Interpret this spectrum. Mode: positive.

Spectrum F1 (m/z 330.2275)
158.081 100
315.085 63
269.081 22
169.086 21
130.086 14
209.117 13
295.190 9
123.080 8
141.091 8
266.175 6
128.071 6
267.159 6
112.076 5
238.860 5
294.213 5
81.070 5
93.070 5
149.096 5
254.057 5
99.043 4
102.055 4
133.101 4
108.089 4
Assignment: The ion is C17H32NO5+. This scan alone may not settle the call. (p = 0.92). Observed at 3.8 min.
Peak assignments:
  81.070 C6H9+
  93.070 C7H9+
  133.101 C10H13+
  141.091 C8H13O2+
  149.096 C10H13O+
  158.081 C7H12NO3+
  169.086 C9H13O3+
  266.175 C15H24NO3+ loss of C2H8O2
  267.159 C15H23O4+ loss of C2H9NO
  295.190 C17H27O4+ loss of H2O + NH3

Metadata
Study organism: Homo sapiens
MS platform: Q Exactive
Study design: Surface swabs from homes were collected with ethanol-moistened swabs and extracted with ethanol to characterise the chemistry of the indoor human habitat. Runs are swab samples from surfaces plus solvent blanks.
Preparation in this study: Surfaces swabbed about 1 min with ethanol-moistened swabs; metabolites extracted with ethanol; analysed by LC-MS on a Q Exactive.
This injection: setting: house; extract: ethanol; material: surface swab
Data set: Homechem LCMS data
Repository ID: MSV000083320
